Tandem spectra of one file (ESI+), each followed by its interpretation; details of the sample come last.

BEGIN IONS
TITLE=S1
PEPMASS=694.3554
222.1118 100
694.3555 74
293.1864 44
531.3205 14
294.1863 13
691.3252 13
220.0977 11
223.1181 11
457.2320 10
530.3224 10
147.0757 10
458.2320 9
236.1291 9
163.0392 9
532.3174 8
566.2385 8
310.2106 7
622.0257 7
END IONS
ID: C37H49N4O9+; most likely C37H48N4O9 as [M+H]+. No structure assigned. What was isolated is the M+1 isotope of that ion. Retention 5.0 min.

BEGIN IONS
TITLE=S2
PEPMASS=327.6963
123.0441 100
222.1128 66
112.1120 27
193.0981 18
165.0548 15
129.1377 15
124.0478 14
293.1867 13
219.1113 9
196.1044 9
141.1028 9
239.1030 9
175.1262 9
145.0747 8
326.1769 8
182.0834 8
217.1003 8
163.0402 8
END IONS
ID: By mass alone: 112.1120 C7H14N+. Retention 4.2 min.

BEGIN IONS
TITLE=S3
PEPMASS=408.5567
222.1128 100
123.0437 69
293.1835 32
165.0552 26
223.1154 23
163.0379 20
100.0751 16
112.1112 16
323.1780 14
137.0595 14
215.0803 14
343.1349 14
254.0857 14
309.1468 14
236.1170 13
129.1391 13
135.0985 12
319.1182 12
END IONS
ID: By mass alone: 129.1391 C7H17N2+, 112.1112 C7H14N+. Retention 4.8 min.

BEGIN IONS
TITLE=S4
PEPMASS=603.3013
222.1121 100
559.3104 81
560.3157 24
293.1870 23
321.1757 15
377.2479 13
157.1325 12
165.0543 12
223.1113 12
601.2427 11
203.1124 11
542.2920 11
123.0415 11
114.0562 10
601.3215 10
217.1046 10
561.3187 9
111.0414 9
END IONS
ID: Neutral losses: CO2 to 559.3104. Retention 4.5 min.

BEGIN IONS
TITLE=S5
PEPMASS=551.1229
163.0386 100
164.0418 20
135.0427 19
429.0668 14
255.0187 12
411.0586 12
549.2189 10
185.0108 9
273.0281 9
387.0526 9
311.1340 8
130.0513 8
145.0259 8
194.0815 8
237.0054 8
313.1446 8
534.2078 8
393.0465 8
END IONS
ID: Not annotated. Retention 4.2 min.

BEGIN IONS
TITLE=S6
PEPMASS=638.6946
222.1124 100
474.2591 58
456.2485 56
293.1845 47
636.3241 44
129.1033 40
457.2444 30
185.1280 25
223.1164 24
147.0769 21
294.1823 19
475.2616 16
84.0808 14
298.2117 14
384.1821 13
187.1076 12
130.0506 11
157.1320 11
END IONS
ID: By mass alone: 84.0808 C5H10N+. Retention 5.3 min.

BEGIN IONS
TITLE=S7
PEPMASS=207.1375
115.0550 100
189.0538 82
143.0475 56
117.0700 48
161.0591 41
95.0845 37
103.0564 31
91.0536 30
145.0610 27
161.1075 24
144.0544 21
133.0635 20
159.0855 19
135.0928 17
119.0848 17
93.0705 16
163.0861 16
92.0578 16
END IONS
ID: C13H19O2+; most likely C13H18O2 as [M+H]+. No structure assigned. Some main peaks are unassigned, so the spectrum may be mixed. Retention 4.4 min.

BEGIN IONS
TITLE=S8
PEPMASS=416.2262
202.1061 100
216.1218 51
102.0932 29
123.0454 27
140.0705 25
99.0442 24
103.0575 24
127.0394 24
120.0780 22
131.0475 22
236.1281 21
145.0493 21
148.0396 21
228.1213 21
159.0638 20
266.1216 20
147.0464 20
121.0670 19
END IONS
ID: By mass alone: 127.0394 C6H7O3+. Retention 4.6 min.

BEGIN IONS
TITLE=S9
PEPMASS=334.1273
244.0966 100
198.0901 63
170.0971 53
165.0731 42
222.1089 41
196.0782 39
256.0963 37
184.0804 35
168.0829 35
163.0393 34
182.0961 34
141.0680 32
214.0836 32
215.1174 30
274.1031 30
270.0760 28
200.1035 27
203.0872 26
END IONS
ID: Tentative composition C17H20NO6+. Retention 4.8 min.
Annotated peaks: 270.0760: C15H12NO4+ loss of C2H8O2 | 256.0963: C15H14NO3+ loss of C2H6O3 | 244.0966: C14H14NO3+ loss of C3H6O3 | 214.0836: C10H14O5+• | 198.0901: C13H12NO+ | 184.0804: C5H14NO6+ | 182.0961: C13H12N+ | 170.0971: C12H12N+ | 163.0393: C9H7O3+

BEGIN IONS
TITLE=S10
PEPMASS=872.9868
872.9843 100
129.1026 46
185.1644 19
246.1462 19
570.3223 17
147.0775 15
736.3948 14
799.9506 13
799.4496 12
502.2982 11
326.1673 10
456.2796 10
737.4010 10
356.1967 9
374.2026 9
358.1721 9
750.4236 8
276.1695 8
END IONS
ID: By mass alone: 129.1026 C6H13N2O+. Retention 5.2 min.

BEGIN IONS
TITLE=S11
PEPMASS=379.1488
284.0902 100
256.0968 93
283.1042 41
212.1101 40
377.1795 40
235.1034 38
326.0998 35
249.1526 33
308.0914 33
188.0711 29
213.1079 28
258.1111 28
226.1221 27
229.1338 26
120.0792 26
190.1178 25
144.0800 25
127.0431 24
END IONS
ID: By mass alone: 144.0800 C10H10N+. Retention 4.5 min.

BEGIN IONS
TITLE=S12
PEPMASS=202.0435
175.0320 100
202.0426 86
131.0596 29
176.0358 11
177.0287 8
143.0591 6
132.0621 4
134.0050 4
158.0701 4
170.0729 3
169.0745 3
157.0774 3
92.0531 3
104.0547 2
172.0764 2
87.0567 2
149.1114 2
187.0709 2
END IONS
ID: Tentatively Thiabendazole, c1ccc2[nH]c(-c3cscn3)nc2c1 (C10H7N3S, [M+H]+). This spectrum alone may not be enough to confirm it. Retention 4.1 min.
Ranked candidates: Thiabendazole, c1ccc2[nH]c(-c3cscn3)nc2c1 as [M+H]+: 0.53 | 4-(3H-benzimidazol-1-ium-1-yl)-1,3-thiazole, c1ccc2c(c1)[nH]c[n+]2-c1cscn1 as [M+H]+: 0.05 | other: 0.42
Annotated peaks: 202.0426: C10H8N3S+ precursor | 175.0320: C9H7N2S+ loss of HCN | 143.0591: C9H7N2+ loss of CHNS | 131.0596: C8H7N2+ loss of C2HNS

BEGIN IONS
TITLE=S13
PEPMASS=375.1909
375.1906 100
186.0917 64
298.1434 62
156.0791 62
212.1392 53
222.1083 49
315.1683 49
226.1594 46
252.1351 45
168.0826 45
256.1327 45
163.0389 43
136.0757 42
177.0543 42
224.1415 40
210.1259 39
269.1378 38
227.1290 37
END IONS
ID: C20H27N2O5+; most likely C20H26N2O5 as [M+H]+. No structure assigned. Retention 4.5 min.
Annotated peaks: 375.1906: C20H27N2O5+ precursor | 315.1683: C18H23N2O3+ loss of C2H4O2 | 298.1434: C18H20NO3+ loss of C2H7NO2 | 269.1378: C14H21O5+ | 256.1327: C16H18NO2+ | 252.1351: C14H20O4+• | 227.1290: C15H17NO+• | 226.1594: C16H20N+ | 224.1415: C16H18N+ | 210.1259: C15H16N+ | 186.0917: C12H12NO+ | 177.0543: C10H9O3+ | 163.0389: C9H7O3+ | 136.0757: C8H10NO+

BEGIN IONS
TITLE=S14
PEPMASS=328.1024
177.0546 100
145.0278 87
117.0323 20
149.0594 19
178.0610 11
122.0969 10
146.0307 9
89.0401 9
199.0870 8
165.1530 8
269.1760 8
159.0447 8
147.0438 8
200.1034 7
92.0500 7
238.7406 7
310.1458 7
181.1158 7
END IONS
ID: C14H18NO8+; most likely C14H14O8 as [M+NH4]+. No structure assigned. Retention 5.1 min.
Ranked candidates for C14H14O8 [M+NH4]+: COc1cc(C=CC(=O)OC(=O)C(O)CC(=O)O)ccc1O: 0.15 | feruloyl malate, COc1cc(C=CC(=O)OC(CC(=O)O)C(=O)O)ccc1O: 0.06 | other: 0.79
Annotated peaks: 178.0610: C10H10O3+• | 177.0546: C10H9O3+ | 159.0447: C10H7O2+ | 149.0594: C9H9O2+ | 147.0438: C9H7O2+ | 145.0278: C9H5O2+ | 117.0323: C8H5O+

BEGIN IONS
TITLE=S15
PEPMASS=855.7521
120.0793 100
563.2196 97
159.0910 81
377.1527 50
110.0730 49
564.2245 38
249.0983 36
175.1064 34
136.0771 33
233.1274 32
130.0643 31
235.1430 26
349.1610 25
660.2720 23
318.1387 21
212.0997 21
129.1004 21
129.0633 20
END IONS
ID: By mass alone: 159.0910 C10H11N2+, 130.0643 C9H8N+. Possible markers: 159.0910 (tryptophan immonium), 130.0643 (indole methylene). Retention 5.5 min.

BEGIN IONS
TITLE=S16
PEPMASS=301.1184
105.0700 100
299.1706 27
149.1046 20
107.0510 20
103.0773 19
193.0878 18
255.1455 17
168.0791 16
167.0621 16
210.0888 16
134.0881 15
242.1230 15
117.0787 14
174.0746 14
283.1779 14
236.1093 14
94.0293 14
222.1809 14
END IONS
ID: C16H17N2O4+; most likely C16H16N2O4 as [M+H]+. No structure assigned. Retention 4.8 min.

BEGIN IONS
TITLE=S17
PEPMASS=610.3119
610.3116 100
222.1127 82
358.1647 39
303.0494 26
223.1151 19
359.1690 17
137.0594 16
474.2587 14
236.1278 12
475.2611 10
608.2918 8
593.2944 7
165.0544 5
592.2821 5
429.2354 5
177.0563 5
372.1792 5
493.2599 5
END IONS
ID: Tentative composition C33H44N3O8+. Retention 5.0 min.
Annotated peaks: 610.3116: C33H44N3O8+ precursor | 493.2599: C30H37O6+ | 474.2587: C25H36N3O6+ | 429.2354: C24H33N2O5+ | 372.1792: C21H26NO5+ | 358.1647: C20H24NO5+ | 303.0494: C15H11O7+ | 236.1278: C13H18NO3+ | 222.1127: C12H16NO3+ | 165.0544: C9H9O3+ | 137.0594: C8H9O2+

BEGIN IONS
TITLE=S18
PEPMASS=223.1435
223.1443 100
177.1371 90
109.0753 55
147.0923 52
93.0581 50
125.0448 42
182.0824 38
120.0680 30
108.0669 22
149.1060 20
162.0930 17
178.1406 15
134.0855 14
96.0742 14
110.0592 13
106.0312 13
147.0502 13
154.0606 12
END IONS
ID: Tentative composition C12H19N2O2+. Retention 4.5 min.
Annotated peaks: 223.1443: C12H19N2O2+ precursor | 177.1371: C11H17N2+ loss of CH2O2 | 149.1060: C9H13N2+ loss of C3H6O2 | 147.0923: C9H11N2+ loss of C3H8O2 | 120.0680: C7H8N2+• | 110.0592: C6H8NO+ | 109.0753: C6H9N2+ | 108.0669: C6H8N2+• | 93.0581: C6H7N+•

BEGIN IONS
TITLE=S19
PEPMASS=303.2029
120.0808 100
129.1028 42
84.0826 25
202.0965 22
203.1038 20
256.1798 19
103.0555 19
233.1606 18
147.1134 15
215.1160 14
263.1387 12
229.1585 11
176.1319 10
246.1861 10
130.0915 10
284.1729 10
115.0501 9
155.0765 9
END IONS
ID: By mass alone: 129.1028 C6H13N2O+, 120.0808 C8H10N+. Possible markers: 120.0808 (phenylalanine immonium). Retention 4.8 min.

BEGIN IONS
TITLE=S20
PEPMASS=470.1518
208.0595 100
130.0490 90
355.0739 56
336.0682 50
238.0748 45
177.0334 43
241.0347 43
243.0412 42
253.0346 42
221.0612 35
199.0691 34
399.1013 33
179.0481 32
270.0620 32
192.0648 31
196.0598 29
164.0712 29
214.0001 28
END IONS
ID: By mass alone: 130.0490 C5H8NO3+. Retention 4.6 min.

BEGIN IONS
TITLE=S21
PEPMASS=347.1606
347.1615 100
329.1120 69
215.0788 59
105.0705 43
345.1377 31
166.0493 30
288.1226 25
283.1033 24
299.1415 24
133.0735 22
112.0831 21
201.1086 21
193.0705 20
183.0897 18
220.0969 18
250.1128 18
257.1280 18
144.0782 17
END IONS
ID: By mass alone: 105.0705 C8H9+. Retention 4.3 min.

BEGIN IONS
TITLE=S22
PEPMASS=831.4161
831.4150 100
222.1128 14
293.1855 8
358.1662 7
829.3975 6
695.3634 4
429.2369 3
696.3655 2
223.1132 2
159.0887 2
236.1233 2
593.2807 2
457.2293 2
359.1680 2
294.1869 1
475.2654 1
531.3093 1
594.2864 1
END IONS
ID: Tentative composition C45H59N4O11+. Retention 5.3 min.
Annotated peaks: 831.4150: C45H59N4O11+ precursor | 429.2369: C24H33N2O5+ | 293.1855: C16H25N2O3+ | 236.1233: C8H18N3O5+ | 222.1128: C12H16NO3+

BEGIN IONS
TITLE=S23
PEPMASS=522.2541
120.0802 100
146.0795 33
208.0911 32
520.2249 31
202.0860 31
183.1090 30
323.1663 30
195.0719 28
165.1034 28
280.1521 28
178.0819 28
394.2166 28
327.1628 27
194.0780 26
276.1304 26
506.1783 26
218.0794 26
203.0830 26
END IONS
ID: C24H36N5O8+; most likely C24H35N5O8 as [M+H]+. No structure assigned. A better scan would help confirm this. Retention 4.3 min.
Ranked candidates for C24H35N5O8 [M+H]+: CC(C)C(NC(=O)C(CCC(=O)O)NC(=O)C(CCC(N)=O)NC(=O)C(N)Cc1ccccc1)C(=O)O (in silico): 0.19 | other: 0.81
Annotated peaks: 394.2166: C16H32N3O8+ | 276.1304: C9H18N5O5+ | 208.0911: C6H14N3O5+ | 202.0860: C12H12NO2+ | 195.0719: C4H11N4O5+ | 183.1090: C4H15N4O4+ | 178.0819: C5H12N3O4+ | 120.0802: C8H10N+

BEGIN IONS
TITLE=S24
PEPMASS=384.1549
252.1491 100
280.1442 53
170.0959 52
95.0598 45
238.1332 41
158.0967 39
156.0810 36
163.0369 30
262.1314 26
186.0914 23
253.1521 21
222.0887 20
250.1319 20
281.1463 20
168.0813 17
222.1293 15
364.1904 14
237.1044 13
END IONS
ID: Likely calcium adduct ion: CaC16H28N2O6+. Retention 4.2 min.

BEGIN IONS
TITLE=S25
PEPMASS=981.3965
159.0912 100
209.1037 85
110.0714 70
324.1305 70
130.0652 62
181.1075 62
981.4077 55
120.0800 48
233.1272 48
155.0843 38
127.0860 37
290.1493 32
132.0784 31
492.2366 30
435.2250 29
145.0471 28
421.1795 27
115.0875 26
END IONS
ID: By mass alone: 130.0652 C9H8N+, 120.0800 C8H10N+, 115.0875 C5H11N2O+. Possible markers: 130.0652 (indole methylene), 120.0800 (phenylalanine immonium). Retention 5.6 min.

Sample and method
Organism or sample type: Solanum tuberosum
Acquired on: maXis Impact
Flesh color: White
Strain: Russet Burbank
Method: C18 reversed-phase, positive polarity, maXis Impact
Material: potato tuber
Treatment: Fries
Data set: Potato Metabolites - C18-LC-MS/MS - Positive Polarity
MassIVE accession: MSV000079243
